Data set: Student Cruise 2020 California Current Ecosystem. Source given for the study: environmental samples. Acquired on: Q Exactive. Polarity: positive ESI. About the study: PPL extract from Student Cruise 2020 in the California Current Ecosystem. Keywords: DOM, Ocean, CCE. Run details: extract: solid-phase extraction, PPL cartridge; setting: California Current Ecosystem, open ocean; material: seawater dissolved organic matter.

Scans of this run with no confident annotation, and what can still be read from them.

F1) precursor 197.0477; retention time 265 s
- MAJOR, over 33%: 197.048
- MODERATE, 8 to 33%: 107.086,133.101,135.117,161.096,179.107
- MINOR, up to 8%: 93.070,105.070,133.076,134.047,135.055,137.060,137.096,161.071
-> Neutral losses: HCl to 161.071. Small ions: 161.071 C9H9N2O+, 135.055 C7H7N2O+, 133.076 C8H9N2+, 105.070 C8H9+, 93.070 C7H9+. Formula: undetermined. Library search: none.

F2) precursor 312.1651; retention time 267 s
- MAJOR, over 33%: 117.055 [C5H9O3+]
- MODERATE, 8 to 33%: 234.076,234.112,249.112,252.124,277.108,280.082,280.119,294.134,295.118
- MINOR, up to 8%: 212.128 [C11H18NO3+],220.097,262.106,294.203
-> Likely formula C12H22O8 ([M+NH4]+, ion C12H26NO8+).
Ranked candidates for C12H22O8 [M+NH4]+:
  COC(=O)COCCOCCOCCOCC(=O)OC (0.16)
  O=C(O)CCOCCOCCOCCOCCC(=O)O (0.06)
  none of these (0.78)

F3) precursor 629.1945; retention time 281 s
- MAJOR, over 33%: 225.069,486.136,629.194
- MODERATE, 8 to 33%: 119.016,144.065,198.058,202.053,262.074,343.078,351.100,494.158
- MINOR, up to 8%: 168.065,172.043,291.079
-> Small ions: 144.065 C6H10NO3+. Formula: undetermined. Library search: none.

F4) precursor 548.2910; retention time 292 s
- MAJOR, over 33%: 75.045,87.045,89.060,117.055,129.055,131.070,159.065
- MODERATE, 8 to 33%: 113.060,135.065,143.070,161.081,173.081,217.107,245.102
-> Small ions: 159.065 C7H11O4+, 143.070 C7H11O3+, 135.065 C5H11O4+, 131.070 C6H11O3+, 129.055 C6H9O3+, 117.055 C5H9O3+, 113.060 C6H9O2+, 89.060 C4H9O2+, 87.045 C4H7O2+, 75.045 C3H7O2+. Possible markers: 89.060 (polyethylene glycol unit). Formula: undetermined. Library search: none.

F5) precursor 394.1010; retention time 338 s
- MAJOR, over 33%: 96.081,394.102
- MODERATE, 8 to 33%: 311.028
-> Small ions: 96.081 C6H10N+. Candidate ion formulas, none certain: C13H21N3O9P+, score 0.32. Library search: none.

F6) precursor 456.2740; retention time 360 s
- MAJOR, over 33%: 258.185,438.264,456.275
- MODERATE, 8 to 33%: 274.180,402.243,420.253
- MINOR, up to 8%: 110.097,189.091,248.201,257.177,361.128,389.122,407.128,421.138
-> The ion is C27H38NO5+.

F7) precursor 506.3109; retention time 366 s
- MAJOR, over 33%: 110.097 [C7H12N+],506.311 [C28H44NO7+ precursor]
- MODERATE, 8 to 33%: 470.290,488.300
- MINOR, up to 8%: 93.070 [C7H9+],150.128 [C10H16N+],432.311
-> Tentative composition C28H44NO7+.

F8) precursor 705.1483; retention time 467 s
- MAJOR, over 33%: 705.148 [C26H34NaO21+ precursor]
- MODERATE, 8 to 33%: 301.053 [C10H14NaO9+],427.084,431.080 [C15H20NaO13+],557.110
- MINOR, up to 8%: 95.050 [C6H7O+],119.086 [C9H11+],133.066 [C9H9O+],135.081 [C9H11O+],139.038 [C7H7O3+],145.101 [C11H13+],283.043 [C10H12NaO8+],297.059 [C11H14NaO8+],561.108 [C20H26NaO17+]
-> Tentative composition C26H34NaO21+.

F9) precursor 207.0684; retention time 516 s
- MAJOR, over 33%: 87.008 [C3H3O3+],145.050 [C6H9O4+]
- MODERATE, 8 to 33%: 85.029 [C4H5O2+]
- MINOR, up to 8%: 103.039 [C4H7O3+],105.019 [C3H5O4+],123.117
-> Likely formula C8H15O4S ([M]+, ion C8H15O4S+).
Ranked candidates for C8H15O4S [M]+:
  C[S+](C)CCCOC(=O)CC(=O)O (in silico) (0.17)
  none of these (0.83)

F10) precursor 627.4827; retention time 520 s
- MAJOR, over 33%: 81.070 [C6H9+],93.070 [C7H9+],95.086 [C7H11+],105.070 [C8H9+],107.086 [C8H11+],109.102 [C8H13+],119.086 [C9H11+],121.101 [C9H13+],131.086 [C10H11+],133.101 [C10H13+],135.117 [C10H15+],145.101 [C11H13+],149.132 [C11H17+],246.221
-> Likely formula C36H66O8 ([M+H]+, ion C36H67O8+).

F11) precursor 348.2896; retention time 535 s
- MAJOR, over 33%: 348.290 [C22H38NO2+ precursor]
- MODERATE, 8 to 33%: 84.081 [C5H10N+]
- MINOR, up to 8%: 91.055 [C7H7+],105.070 [C8H9+],109.101 [C8H13+],111.117 [C8H15+],147.080 [C10H11O+],159.066,159.081 [C11H11O+],313.184,329.235,329.737,330.239,331.190
-> Tentative composition C22H38NO2+.

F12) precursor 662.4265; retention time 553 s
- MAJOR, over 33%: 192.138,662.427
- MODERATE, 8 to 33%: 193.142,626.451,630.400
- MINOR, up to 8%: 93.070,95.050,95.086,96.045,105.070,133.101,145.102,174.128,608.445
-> Neutral losses: HCl to 626.451. Small ions: 174.128 C12H16N+, 145.102 C11H13+, 133.101 C10H13+, 105.070 C8H9+, 96.045 C5H6NO+, 95.086 C7H11+, 95.050 C6H7O+, 93.070 C7H9+. Formula: undetermined. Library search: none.

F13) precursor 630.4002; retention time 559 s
- MAJOR, over 33%: 598.374 [C35H52NO7+],630.406 [C36H56NO8+ precursor]
- MODERATE, 8 to 33%: 81.071 [C6H9+],91.055 [C7H7+],93.070 [C7H9+],95.050 [C6H7O+],96.045 [C5H6NO+],105.070 [C8H9+],107.086 [C8H11+],119.086 [C9H11+],131.086 [C10H11+],133.101 [C10H13+],172.061 [C7H10NO4+],230.248 [C14H32NO+]
-> Tentative composition C36H56NO8+.

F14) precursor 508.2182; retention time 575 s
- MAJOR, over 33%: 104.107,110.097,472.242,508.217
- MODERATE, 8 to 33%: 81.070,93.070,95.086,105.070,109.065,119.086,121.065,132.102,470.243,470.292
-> Neutral losses: HCl to 472.242. Small ions: 132.102 C6H14NO2+, 121.065 C8H9O+, 119.086 C9H11+, 110.097 C7H12N+, 109.065 C7H9O+, 105.070 C8H9+, 104.107 C5H14NO+, 95.086 C7H11+, 93.070 C7H9+, 81.070 C6H9+. Possible markers: 104.107 (choline). Formula: undetermined. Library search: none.

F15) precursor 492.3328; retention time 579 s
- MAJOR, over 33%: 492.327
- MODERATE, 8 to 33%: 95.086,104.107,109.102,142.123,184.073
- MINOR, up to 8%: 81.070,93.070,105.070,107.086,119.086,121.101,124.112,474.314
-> Small ions: 142.123 C8H16NO+, 124.112 C8H14N+, 121.101 C9H13+, 119.086 C9H11+, 109.102 C8H13+, 107.086 C8H11+, 105.070 C8H9+, 104.107 C5H14NO+, 95.086 C7H11+, 93.070 C7H9+, 81.070 C6H9+. Possible markers: 104.107 (choline). Candidate ion formulas, none certain: C28H46NO6+, score 0.45. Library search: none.
